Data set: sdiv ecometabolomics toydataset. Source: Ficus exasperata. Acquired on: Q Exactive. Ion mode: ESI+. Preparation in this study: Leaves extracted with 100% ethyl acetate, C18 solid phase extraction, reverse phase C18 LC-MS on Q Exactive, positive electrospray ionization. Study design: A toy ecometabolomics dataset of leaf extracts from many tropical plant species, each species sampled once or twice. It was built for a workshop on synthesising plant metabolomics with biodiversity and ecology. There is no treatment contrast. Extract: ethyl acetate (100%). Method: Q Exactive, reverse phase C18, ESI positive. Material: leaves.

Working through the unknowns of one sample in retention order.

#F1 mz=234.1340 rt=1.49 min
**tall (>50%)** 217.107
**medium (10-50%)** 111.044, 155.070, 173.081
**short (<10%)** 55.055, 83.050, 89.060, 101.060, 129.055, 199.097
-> Ion formula C10H20NO5+; adduct and structure open. This scan alone may not settle the call.
Peak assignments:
- 217.107 = C10H17O5+ loss of NH3
- 199.097 = C10H15O4+ loss of H2O + NH3
- 173.081 = C8H13O4+ loss of C2H7NO
- 155.070 = C8H11O3+ loss of C2H9NO2
- 129.055 = C6H9O3+
- 111.044 = C6H7O2+
- 101.060 = C5H9O2+
- 89.060 = C4H9O2+
- 83.050 = C5H7O+

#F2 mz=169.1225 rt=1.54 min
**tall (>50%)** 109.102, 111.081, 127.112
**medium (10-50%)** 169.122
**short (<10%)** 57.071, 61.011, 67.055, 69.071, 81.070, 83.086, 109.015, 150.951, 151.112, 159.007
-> Ion C10H17O2+, likely [M+H]+ of C10H16O2; structure open.
Peak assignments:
- 169.122 = C10H17O2+ precursor
- 127.112 = C8H15O+ loss of C2H2O
- 111.081 = C7H11O+ loss of C3H6O
- 109.102 = C8H13+ loss of C2H4O2
- 67.055 = C5H7+
Structure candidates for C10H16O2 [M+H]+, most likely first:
- 2-methyl-2-(2-oxopropyl)cyclohexan-1-one, CC(=O)CC1(C)CCCCC1=O 0.05
- 4,5-dimethyloct-4-ene-2,7-dione, CC(=O)CC(C)=C(C)CC(C)=O 0.04
- 1-(2,5-dimethyl-3,4-dihydropyran-2-yl)propan-2-one, CC(=O)CC1(C)CCC(C)=CO1 0.04
- 4-methylnon-3-ene-2,8-dione, CC(=O)C=C(C)CCCC(C)=O 0.03
- not listed 0.84

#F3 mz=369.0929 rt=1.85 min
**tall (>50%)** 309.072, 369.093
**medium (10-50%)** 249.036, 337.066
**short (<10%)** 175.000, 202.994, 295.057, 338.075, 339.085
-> Losses from the precursor: CH4O to 337.066, C2H4O2 to 309.072. Formula candidates: C15H17N2O9+ 0.48. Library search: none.

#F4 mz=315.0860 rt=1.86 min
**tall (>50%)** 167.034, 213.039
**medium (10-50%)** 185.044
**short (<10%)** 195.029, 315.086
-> Best ion formula, uncertain: C17H15O6+.
Peak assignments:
- 315.086 = C17H15O6+ precursor
- 213.039 = C9H9O6+
- 185.044 = C8H9O5+
- 167.034 = C8H7O4+

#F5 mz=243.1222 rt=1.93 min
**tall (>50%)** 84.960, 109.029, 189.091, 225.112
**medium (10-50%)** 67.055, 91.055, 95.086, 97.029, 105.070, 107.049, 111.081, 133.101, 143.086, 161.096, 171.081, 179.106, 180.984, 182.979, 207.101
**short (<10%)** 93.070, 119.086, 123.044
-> Ion C12H19O5+, likely [M+H]+ of C12H18O5; structure open.
Peak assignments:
- 225.112 = C12H17O4+ loss of H2O
- 207.101 = C12H15O3+ loss of 2 H2O
- 189.091 = C12H13O2+ loss of 3 H2O
- 179.106 = C11H15O2+ loss of CH2O2 + H2O
- 171.081 = C12H11O+ loss of H8O4
- 161.096 = C11H13O+ loss of CH6O4
- 143.086 = C11H11+
- 133.101 = C10H13+
- 123.044 = C7H7O2+
- 119.086 = C9H11+
- 111.081 = C7H11O+
- 109.029 = C6H5O2+
- 107.049 = C7H7O+
- 105.070 = C8H9+
- 97.029 = C5H5O2+
- 95.086 = C7H11+
- 93.070 = C7H9+
- 91.055 = C7H7+
- 67.055 = C5H7+

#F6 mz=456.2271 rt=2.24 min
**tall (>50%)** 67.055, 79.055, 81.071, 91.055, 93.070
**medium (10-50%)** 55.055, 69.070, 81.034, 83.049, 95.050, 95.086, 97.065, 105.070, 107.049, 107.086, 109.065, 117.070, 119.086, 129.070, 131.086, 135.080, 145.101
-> By mass alone: 95.086 C7H11+, 93.070 C7H9+, 91.055 C7H7+, 81.071 C6H9+, 79.055 C6H7+, 69.070 C5H9+, 67.055 C5H7+, 55.055 C4H7+. Formula: undetermined. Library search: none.

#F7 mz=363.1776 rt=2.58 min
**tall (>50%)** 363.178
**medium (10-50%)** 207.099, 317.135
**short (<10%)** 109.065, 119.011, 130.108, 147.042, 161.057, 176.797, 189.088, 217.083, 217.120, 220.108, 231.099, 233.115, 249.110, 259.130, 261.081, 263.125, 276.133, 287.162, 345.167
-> Best ion formula, uncertain: C20H27O6+. This scan alone may not settle the call.

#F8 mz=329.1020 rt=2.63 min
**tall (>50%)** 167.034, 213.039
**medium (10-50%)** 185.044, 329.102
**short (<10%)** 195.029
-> Formula candidates: C18H17O6+ 0.74. The first would be C18H16O6 as [M+H]+. If C18H17O6+: peaks explained: 213.039 C9H9O6+, 195.029 C9H7O5+, 185.044 C8H9O5+, 167.034 C8H7O4+. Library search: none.

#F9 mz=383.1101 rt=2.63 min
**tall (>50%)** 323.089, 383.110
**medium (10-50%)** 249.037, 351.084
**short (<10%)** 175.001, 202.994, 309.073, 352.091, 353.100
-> Losses from the precursor: CH4O to 351.084, C2H4O2 to 323.089. Formula candidates: C19H20NaO7+ 0.46; C17H23N2O4S2+ 0.15; C16H19N2O9+ 0.14. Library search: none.

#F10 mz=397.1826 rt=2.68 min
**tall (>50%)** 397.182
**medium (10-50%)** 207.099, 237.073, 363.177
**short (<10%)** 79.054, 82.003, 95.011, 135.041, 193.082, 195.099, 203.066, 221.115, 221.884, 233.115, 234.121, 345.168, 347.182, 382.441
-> Ion C18H30NaO8+, likely [M+Na]+ of C18H30O8; structure open.
Peak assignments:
- 397.182 = C18H30NaO8+ precursor
- 237.073 = C10H14NaO5+
- 233.115 = C12H18NaO3+
- 221.115 = C11H18NaO3+
- 207.099 = C10H16NaO3+
- 195.099 = C9H16NaO3+
- 193.082 = C9H14NaO3+

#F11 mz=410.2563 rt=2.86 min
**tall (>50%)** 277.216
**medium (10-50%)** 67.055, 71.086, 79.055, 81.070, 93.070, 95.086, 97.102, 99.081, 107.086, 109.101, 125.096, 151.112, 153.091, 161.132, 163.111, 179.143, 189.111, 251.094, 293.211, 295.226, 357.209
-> By mass alone: 97.102 C7H13+, 81.070 C6H9+, 79.055 C6H7+, 71.086 C5H11+, 67.055 C5H7+. Formula candidates: C22H36NO6+ 0.24. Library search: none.

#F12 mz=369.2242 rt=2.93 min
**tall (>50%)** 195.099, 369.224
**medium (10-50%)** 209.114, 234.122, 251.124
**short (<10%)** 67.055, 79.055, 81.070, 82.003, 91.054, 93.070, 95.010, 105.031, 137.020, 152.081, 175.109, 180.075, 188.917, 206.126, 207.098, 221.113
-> Ion formula C18H34NaO6+; adduct and structure open. This scan alone may not settle the call.
Peak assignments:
- 369.224 = C18H34NaO6+ precursor
- 251.124 = C12H20NaO4+
- 209.114 = C10H18NaO3+
- 195.099 = C9H16NaO3+
- 137.020 = C5H6NaO3+
- 105.031 = C5H6NaO+

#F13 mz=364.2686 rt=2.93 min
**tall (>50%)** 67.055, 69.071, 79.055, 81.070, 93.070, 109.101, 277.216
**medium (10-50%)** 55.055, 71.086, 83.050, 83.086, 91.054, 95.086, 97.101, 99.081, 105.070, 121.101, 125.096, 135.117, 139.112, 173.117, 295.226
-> Ion C18H38NO6+, likely [M+NH4]+ of C18H34O6; structure open. Class: Fatty Acyls.
Peak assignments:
- 173.117 = C9H17O3+
- 139.112 = C9H15O+
- 135.117 = C10H15+
- 125.096 = C8H13O+
- 121.101 = C9H13+
- 109.101 = C8H13+
- 105.070 = C8H9+
- 99.081 = C6H11O+
- 97.101 = C7H13+
- 95.086 = C7H11+
- 93.070 = C7H9+
- 91.054 = C7H7+
- 83.086 = C6H11+
- 83.050 = C5H7O+
- 81.070 = C6H9+
- 79.055 = C6H7+
- 71.086 = C5H11+
- 69.071 = C5H9+
- 67.055 = C5H7+
- 55.055 = C4H7+

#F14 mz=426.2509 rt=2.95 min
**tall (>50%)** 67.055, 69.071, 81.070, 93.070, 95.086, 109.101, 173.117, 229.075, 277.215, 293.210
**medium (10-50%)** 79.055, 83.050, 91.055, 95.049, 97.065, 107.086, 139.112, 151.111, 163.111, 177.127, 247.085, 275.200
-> Best ion formula, uncertain: C22H36NO7+. This spectrum alone may not be enough to confirm it.
Peak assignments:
- 293.210 = C18H29O3+
- 277.215 = C18H29O2+
- 275.200 = C18H27O2+
- 177.127 = C12H17O+
- 173.117 = C9H17O3+
- 163.111 = C11H15O+
- 151.111 = C10H15O+
- 139.112 = C9H15O+
- 109.101 = C8H13+
- 107.086 = C8H11+
- 97.065 = C6H9O+
- 95.086 = C7H11+
- 95.049 = C6H7O+
- 93.070 = C7H9+
- 91.055 = C7H7+
- 83.050 = C5H7O+
- 81.070 = C6H9+
- 79.055 = C6H7+
- 69.071 = C5H9+
- 67.055 = C5H7+

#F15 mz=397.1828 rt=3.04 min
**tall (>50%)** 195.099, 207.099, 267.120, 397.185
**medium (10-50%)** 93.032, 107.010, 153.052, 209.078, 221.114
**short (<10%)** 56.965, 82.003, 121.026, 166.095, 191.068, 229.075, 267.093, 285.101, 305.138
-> Ion C18H30NaO8+, likely [M+Na]+ of C18H30O8; structure open. This ion alone may not settle the call.
Peak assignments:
- 397.185 = C18H30NaO8+ precursor
- 267.120 = C12H20NaO5+
- 221.114 = C11H18NaO3+
- 209.078 = C9H14NaO4+
- 207.099 = C10H16NaO3+
- 195.099 = C9H16NaO3+
- 191.068 = C9H12NaO3+
- 153.052 = C6H10NaO3+
- 121.026 = C5H6NaO2+
- 107.010 = C4H4NaO2+
- 93.032 = C4H6NaO+

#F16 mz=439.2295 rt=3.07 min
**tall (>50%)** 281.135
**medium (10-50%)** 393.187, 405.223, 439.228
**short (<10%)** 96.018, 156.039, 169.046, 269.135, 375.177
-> Ion C21H36NaO8+, likely [M+Na]+ of C21H36O8; structure open.
Peak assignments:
- 439.228 = C21H36NaO8+ precursor
- 393.187 = C19H30NaO7+ loss of C2H6O
- 281.135 = C13H22NaO5+
- 169.046 = C6H10NaO4+

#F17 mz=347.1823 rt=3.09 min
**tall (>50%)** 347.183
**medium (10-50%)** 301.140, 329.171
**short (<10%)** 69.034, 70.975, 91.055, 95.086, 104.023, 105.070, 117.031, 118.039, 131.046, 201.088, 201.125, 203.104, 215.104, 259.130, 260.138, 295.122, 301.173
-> Ion formula C20H27O5+; adduct and structure open. This scan alone may not settle the call.

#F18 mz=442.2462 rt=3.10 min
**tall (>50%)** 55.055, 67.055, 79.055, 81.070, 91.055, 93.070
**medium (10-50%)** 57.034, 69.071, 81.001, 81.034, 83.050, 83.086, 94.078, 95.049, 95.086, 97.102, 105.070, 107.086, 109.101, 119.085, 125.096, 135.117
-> By mass alone: 97.102 C7H13+, 95.086 C7H11+, 91.055 C7H7+, 83.086 C6H11+, 81.070 C6H9+, 79.055 C6H7+, 69.071 C5H9+, 67.055 C5H7+, 57.034 C3H5O+, 55.055 C4H7+. Formula candidates: C22H36NO8+ 0.22. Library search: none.

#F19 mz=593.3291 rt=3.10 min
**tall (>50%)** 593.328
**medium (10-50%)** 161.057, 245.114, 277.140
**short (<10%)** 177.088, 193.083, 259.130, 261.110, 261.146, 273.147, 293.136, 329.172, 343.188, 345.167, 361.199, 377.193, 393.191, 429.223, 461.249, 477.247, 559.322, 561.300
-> Ion C30H50NaO10+, likely [M+Na]+ of C30H50O10; structure open. This ion alone may not settle the call.
Peak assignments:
- 593.328 = C30H50NaO10+ precursor
- 561.300 = C29H46NaO9+ loss of CH4O
- 477.247 = C24H38NaO8+
- 461.249 = C24H38NaO7+
- 429.223 = C23H34NaO6+
- 345.167 = C18H26NaO5+
- 343.188 = C19H28NaO4+
- 329.172 = C18H26NaO4+
- 277.140 = C14H22NaO4+
- 259.130 = C14H20NaO3+
- 245.114 = C13H18NaO3+
- 193.083 = C9H14NaO3+
- 177.088 = C9H14NaO2+
- 161.057 = C8H10NaO2+

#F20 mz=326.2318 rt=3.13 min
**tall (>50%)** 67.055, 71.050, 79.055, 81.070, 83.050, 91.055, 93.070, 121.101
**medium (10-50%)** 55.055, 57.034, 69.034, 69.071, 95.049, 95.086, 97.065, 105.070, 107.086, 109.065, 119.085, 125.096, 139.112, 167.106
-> Ion C18H32NO4+, likely [M+NH4]+ of C18H28O4; structure open.
Peak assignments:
- 167.106 = C10H15O2+
- 139.112 = C9H15O+
- 125.096 = C8H13O+
- 121.101 = C9H13+
- 119.085 = C9H11+
- 109.065 = C7H9O+
- 107.086 = C8H11+
- 105.070 = C8H9+
- 97.065 = C6H9O+
- 95.086 = C7H11+
- 95.049 = C6H7O+
- 93.070 = C7H9+
- 91.055 = C7H7+
- 83.050 = C5H7O+
- 81.070 = C6H9+
- 79.055 = C6H7+
- 71.050 = C4H7O+
- 69.071 = C5H9+
- 69.034 = C4H5O+
- 67.055 = C5H7+
- 57.034 = C3H5O+
- 55.055 = C4H7+

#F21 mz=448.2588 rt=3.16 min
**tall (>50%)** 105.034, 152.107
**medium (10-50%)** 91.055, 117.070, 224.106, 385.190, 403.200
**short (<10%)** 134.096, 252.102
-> Best ion formula, uncertain: C27H34N3O3+.
Peak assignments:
- 403.200 = C25H27N2O3+ loss of C2H7N
- 385.190 = C25H25N2O2+ loss of C2H9NO
- 252.102 = C16H14NO2+
- 224.106 = C15H14NO+
- 152.107 = C9H14NO+
- 117.070 = C9H9+
- 105.034 = C7H5O+
- 91.055 = C7H7+

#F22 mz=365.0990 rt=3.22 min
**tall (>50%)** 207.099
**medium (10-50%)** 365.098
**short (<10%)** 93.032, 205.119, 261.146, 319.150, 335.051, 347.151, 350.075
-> Best ion formula, uncertain: C19H18NaO6+.
